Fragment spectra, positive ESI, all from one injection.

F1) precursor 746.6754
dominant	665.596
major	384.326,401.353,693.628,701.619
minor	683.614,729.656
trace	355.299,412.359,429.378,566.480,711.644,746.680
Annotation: Tentative composition C46H88N3O4+. Another ion of the same compound would help confirm this. Confidence 0.64. Retention time: 9.5 min.
Annotated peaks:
401.353 = C26H45N2O+
665.596 = C44H77N2O2+ loss of C2H11NO2
683.614 = C44H79N2O3+ loss of C2H9NO
693.628 = C46H81N2O2+ loss of 2 H2O + NH3
701.619 = C44H81N2O4+ loss of C2H7N
711.644 = C46H83N2O3+ loss of H2O + NH3
729.656 = C46H85N2O4+ loss of NH3
746.680 = C46H88N3O4+ precursor

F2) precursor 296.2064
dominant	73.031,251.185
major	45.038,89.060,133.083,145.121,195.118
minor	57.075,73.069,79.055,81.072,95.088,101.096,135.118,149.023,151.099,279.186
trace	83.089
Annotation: Neutral losses: CH3NO to 251.185. By mass alone: 135.118 C10H15+, 89.060 C4H9O2+, 79.055 C6H7+. Retention time: 9.6 min.

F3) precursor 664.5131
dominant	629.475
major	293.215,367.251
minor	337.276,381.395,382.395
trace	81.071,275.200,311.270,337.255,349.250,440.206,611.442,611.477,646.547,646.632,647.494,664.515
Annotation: Neutral losses: H2O + NH3 to 629.475. Candidate ion formulas, none certain: C39H70NO7+ 0.40. Retention time: 9.6 min.

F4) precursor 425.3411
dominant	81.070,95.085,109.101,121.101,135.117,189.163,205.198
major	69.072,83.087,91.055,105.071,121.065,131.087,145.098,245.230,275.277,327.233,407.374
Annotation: Candidate ion formulas, none certain: C29H45O2+ 0.63. If C29H45O2+: fragments: 327.233 C22H31O2+, 275.277 C20H35+, 205.198 C15H25+, 189.163 C14H21+, 135.117 C10H15+, 131.087 C10H11+, 121.101 C9H13+, 121.065 C8H9O+, 109.101 C8H13+, 105.071 C8H9+, 95.085 C7H11+, 91.055 C7H7+, 83.087 C6H11+, 81.070 C6H9+. Retention time: 9.6 min.

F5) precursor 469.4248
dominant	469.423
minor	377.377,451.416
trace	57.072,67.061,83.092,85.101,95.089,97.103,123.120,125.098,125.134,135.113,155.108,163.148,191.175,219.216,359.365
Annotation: Likely the lipid MG 26:1 (C29H56O4, [M+H]+). Confidence 0.79. Retention time: 9.6 min.
Annotated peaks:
85.101 = C6H13+
125.134 = C9H17+
155.108 = C9H15O2+
163.148 = C12H19+
359.365 = C26H47+
377.377 = C26H49O+ loss of C3H8O3
451.416 = C29H55O3+ loss of H2O
469.423 = C29H57O4+ precursor

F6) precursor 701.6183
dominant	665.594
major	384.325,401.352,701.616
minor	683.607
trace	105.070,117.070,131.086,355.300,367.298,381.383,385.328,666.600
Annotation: Tentatively CCCCCCC(O)CCCCCCCCCCC(=O)NCc1cccc(CNC(=O)CCCCCCCCCCC(O)CCCCCC)c1 or a related isomer (C44H80N2O4, [M+H]+). Class: Fatty Acyls. Confidence 0.55. Retention time: 9.6 min.
Annotated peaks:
355.300 = C25H39O+
384.325 = C26H42NO+
665.594 = C44H77N2O2+ loss of 2 H2O
683.607 = C44H79N2O3+ loss of H2O
701.616 = C44H81N2O4+ precursor
Possible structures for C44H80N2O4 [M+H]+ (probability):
CCCCCCC(O)CCCCCCCCCCC(=O)NCc1cccc(CNC(=O)CCCCCCCCCCC(O)CCCCCC)c1 (55%)
CCCCCCC(O)CCCCCCCCCCC(=O)NCc1ccc(CNC(=O)CCCCCCCCCCC(O)CCCCCC)cc1 (5%)
none of these (40%)

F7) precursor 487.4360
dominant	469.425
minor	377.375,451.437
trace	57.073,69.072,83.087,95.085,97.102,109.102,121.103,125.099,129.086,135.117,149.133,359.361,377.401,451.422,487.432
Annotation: Likely the lipid MG 26:0;O (C29H58O5, [M+H]+). Confidence 0.80. Retention time: 9.6 min.
Annotated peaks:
83.087 = C6H11+
95.085 = C7H11+
97.102 = C7H13+
109.102 = C8H13+
121.103 = C9H13+
135.117 = C10H15+
149.133 = C11H17+
469.425 = C29H57O4+ loss of H2O
487.432 = C29H59O5+ precursor

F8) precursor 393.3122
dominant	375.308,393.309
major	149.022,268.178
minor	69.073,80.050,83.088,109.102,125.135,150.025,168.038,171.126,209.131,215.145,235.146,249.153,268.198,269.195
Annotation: By mass alone: 109.102 C8H13+, 80.050 C5H6N+. Retention time: 9.5 min.

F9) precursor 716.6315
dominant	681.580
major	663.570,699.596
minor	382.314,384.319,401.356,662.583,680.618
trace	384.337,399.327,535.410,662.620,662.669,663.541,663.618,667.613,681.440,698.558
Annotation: Candidate ion formulas, none certain: C42H87NO5P+ 0.19. Retention time: 9.6 min.

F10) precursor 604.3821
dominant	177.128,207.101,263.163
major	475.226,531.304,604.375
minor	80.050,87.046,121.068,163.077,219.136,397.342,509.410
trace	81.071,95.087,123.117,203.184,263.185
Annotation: By mass alone: 123.117 C9H15+, 87.046 C4H7O2+. Retention time: 9.5 min.

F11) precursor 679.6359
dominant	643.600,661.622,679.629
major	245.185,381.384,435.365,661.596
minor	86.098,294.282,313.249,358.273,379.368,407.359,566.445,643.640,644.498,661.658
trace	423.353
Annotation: Neutral losses: H2O to 661.622. By mass alone: 86.098 C5H12N+. Retention time: 9.6 min.

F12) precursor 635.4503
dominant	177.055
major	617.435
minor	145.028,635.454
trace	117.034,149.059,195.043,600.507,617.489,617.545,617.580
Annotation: Tentatively COc1cc(C=CC(=O)OCCCCCCCCCCCCCCCCCCCCCCCC(=O)OCC(O)CO)ccc1O or a related isomer (C37H62O8, [M+H]+). Class: Cinnamic acids and derivatives. Confidence 0.51. Retention time: 9.6 min.
Annotated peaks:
145.028 = C9H5O2+
177.055 = C10H9O3+
635.454 = C37H63O8+ precursor
Possible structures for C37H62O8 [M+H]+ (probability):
COc1cc(C=CC(=O)OCCCCCCCCCCCCCCCCCCCCCCCC(=O)OCC(O)CO)ccc1O (36%)
COc1cc(C=CC(=O)OCC(O)COC(=O)CCCCCCCCCCCCCCCCCCCCCCCO)ccc1O (in silico) (4%)
none of these (60%)

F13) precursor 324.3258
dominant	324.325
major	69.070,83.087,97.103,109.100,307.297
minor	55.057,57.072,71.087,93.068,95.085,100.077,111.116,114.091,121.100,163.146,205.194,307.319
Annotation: The ion is C21H42NO+. This scan alone may not settle the call. Retention time: 9.6 min.

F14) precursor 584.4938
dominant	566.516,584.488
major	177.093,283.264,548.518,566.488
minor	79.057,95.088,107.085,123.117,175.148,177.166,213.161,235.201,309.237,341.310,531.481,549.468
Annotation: Neutral losses: HCl to 548.518. By mass alone: 123.117 C9H15+. Retention time: 9.5 min.

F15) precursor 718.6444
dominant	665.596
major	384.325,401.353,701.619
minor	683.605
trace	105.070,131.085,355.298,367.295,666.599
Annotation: C44H84N3O4+; most likely C44H80N2O4 as [M+NH4]+. No structure assigned. Confidence 0.72. Retention time: 9.6 min.
Annotated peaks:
401.353 = C26H45N2O+
665.596 = C44H77N2O2+ loss of 2 H2O + NH3
683.605 = C44H79N2O3+ loss of H2O + NH3
701.619 = C44H81N2O4+ loss of NH3
Possible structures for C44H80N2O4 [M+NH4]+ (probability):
CCCCCCC(O)CCCCCCCCCCC(=O)NCc1cccc(CNC(=O)CCCCCCCCCCC(O)CCCCCC)c1 (30%)
CCCCCCC(O)CCCCCCCCCCC(=O)NCc1ccc(CNC(=O)CCCCCCCCCCC(O)CCCCCC)cc1 (8%)
none of these (62%)

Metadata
Source given for the study: unidentified soil organisms
Acquired on: TripleTOF 5600
Study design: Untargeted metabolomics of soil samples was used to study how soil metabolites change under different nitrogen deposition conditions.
Material: soil
Method: positive mode, TripleTOF 5600
Title: Nitrogen deposition soil samples
Repository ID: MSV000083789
